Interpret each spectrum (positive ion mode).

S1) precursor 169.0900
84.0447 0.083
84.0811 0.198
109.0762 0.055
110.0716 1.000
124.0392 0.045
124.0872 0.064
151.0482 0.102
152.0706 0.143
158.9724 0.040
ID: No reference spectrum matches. No formula scored well. It comes off at 13 s.

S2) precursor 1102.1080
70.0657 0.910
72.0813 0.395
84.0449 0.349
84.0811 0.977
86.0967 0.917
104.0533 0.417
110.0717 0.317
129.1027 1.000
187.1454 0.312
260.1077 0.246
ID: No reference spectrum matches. No formula scored well. By mass alone: 129.1027 C6H13N2O+, 110.0717 C5H8N3+, 86.0967 C5H12N+, 84.0811 C5H10N+, 84.0449 C4H6NO+, 72.0813 C4H10N+, 70.0657 C4H8N+. Commonly read as 110.0717 (histidine immonium), 86.0967 (leucine or isoleucine immonium), 84.0811 (lysine or pipecolate immonium), though other structures fit. It comes off at 239 s.

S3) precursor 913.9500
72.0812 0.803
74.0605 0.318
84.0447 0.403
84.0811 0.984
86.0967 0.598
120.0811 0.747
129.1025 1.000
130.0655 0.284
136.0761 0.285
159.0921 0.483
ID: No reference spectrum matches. No formula scored well. By mass alone: 159.0921 C10H11N2+, 136.0761 C8H10NO+, 130.0655 C9H8N+, 129.1025 C6H13N2O+, 120.0811 C8H10N+, 86.0967 C5H12N+, 84.0811 C5H10N+, 84.0447 C4H6NO+, 74.0605 C3H8NO+, 72.0812 C4H10N+. Commonly read as 159.0921 (tryptophan immonium), 136.0761 (tyrosine immonium), 130.0655 (indole methylene), though other structures fit. It comes off at 241 s.

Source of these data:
Organism or sample type: Mus musculus
Acquired on: Q Exactive
Sample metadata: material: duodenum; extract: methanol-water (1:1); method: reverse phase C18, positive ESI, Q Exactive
Dataset: ABX 3D Mouse Plates 1-16
Accession: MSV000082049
